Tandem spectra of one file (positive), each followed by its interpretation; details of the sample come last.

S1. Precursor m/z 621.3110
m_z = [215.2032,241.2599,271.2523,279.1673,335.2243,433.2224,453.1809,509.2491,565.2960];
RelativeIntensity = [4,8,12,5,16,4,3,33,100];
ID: Ion formula C33H51O7P2+; adduct and structure open. A better scan would help confirm this. tR 12.2 min.

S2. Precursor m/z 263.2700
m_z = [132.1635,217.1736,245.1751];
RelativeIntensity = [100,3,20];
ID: Best ion formula, uncertain: C14H35N2O2+. A better scan would help confirm this. Much of the strong signal is not assigned to this ion. tR 12.1 min.

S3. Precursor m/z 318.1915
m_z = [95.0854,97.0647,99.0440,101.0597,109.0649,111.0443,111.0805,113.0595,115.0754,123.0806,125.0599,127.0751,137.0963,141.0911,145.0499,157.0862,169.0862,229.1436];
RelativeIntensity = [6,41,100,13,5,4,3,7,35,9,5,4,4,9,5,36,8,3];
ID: Fragments: 157.0862 C8H13O3+, 99.0440 C5H7O2+, 97.0647 C6H9O+. Ion C15H28NO6+, likely [M+NH4]+ of C15H24O6; structure open. tR 11.8 min.
Candidates for C15H24O6 [M+NH4]+, with the chance of each: CC=COC1C(C2COC(C)(C)O2)OC2OC(C)(C)OC21: 11%; not listed: 89%

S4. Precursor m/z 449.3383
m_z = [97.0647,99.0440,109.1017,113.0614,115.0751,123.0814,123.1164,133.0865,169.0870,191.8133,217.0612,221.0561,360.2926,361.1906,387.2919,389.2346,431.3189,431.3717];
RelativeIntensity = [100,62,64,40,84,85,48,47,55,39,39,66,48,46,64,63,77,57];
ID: Best ion formula, uncertain: C26H45N2O4+. A better scan would help confirm this. tR 12.0 min.

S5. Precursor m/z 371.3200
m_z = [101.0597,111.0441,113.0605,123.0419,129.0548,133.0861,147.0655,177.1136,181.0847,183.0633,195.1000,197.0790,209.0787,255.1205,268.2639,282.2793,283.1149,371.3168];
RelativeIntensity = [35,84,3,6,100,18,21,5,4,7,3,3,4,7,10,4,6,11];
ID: Reads as siloxane background ion. A better scan would help confirm this. tR 11.9 min.

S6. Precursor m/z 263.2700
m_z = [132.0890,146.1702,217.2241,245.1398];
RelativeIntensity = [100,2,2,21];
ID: Best ion formula, uncertain: C14H35N2O2+. A better scan would help confirm this. tR 11.9 min.

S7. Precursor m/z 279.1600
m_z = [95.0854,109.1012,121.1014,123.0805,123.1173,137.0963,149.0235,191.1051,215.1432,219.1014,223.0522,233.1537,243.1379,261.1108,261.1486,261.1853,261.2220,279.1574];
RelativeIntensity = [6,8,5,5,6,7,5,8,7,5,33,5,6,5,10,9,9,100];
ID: Ion formula C16H23O4+; adduct and structure open. A better scan would help confirm this. tR 12.1 min.
Candidates for C16H22O4 [M+H]+, with the chance of each: Dibutyl phthalate, CCCCOC(=O)c1ccccc1C(=O)OCCCC: 11%; not listed: 89%

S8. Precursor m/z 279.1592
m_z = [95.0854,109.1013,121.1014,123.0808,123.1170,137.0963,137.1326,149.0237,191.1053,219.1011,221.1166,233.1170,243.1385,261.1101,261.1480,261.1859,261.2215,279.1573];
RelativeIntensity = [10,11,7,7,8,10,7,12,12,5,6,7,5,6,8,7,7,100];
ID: Ion formula C16H23O4+; adduct and structure open. tR 11.9 min.
Candidates for C16H22O4 [M+H]+, with the chance of each: Dibutyl phthalate, CCCCOC(=O)c1ccccc1C(=O)OCCCC: 12%; not listed: 88%

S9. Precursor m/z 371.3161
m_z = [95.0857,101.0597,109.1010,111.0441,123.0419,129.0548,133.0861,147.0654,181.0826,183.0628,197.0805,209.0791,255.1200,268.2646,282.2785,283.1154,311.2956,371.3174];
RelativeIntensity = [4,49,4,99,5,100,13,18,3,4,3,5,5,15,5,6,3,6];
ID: Tentatively Di(2-ethylhexyl) adipate, CCCCC(CC)COC(=O)CCCCC(=O)OCC(CC)CCCC (C22H42O4, [M+H]+). tR 12.0 min.
Candidates for C22H42O4 [M+H]+, with the chance of each: Di(2-ethylhexyl) adipate, CCCCC(CC)COC(=O)CCCCC(=O)OCC(CC)CCCC: 67%; Dioctyl adipate, CCCCCCCCOC(=O)CCCCC(=O)OCCCCCCCC: 11%; not listed: 22%

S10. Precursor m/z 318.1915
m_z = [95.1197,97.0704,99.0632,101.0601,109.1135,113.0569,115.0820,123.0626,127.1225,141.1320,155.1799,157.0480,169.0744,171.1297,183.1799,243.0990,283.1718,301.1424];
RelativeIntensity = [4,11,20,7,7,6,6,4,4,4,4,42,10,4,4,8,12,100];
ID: Ion formula C15H28NO6+; adduct and structure open. A better scan would help confirm this. Much of the strong signal is not assigned to this ion. tR 11.9 min.

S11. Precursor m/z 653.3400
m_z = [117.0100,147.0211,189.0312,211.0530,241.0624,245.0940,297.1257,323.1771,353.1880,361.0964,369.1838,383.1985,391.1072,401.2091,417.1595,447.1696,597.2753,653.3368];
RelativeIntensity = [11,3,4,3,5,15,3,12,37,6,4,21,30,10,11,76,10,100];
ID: Main product ions: 447.1696 C20H33O7P2+, 391.1072 C16H25O7P2+, 383.1985 C20H32O5P+, 353.1880 C19H30O4P+. Best ion formula, uncertain: C34H55O8P2+. tR 11.9 min.

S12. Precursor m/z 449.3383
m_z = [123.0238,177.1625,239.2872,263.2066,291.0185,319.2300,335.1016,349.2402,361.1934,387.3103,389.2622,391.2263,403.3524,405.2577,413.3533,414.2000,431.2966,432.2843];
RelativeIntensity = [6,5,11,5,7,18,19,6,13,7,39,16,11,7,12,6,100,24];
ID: Best ion formula, uncertain: C26H45N2O4+. A better scan would help confirm this. tR 12.1 min.

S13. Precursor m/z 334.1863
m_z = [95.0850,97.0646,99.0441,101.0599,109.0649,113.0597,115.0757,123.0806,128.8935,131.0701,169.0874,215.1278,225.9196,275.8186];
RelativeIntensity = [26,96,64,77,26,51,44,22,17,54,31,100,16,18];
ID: Ion C15H28NO7+, likely [M+NH4]+ of C15H24O7; structure open. A better scan would help confirm this. tR 12.0 min.

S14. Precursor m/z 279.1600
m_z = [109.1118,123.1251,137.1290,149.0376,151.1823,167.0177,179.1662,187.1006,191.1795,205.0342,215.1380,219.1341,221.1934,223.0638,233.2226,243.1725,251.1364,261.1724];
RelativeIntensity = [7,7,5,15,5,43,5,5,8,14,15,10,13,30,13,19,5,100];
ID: Ion formula C16H23O4+; adduct and structure open. A better scan would help confirm this. Much of the strong signal is not assigned to this ion. tR 12.2 min.

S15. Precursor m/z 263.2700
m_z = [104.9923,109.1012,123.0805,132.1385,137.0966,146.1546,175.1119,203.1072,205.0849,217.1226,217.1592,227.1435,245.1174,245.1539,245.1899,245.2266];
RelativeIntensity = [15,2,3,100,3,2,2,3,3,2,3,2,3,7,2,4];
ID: Best ion formula, uncertain: C14H35N2O2+. tR 12.1 min.

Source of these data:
Mass spectrometer: LTQ Velos ETD
This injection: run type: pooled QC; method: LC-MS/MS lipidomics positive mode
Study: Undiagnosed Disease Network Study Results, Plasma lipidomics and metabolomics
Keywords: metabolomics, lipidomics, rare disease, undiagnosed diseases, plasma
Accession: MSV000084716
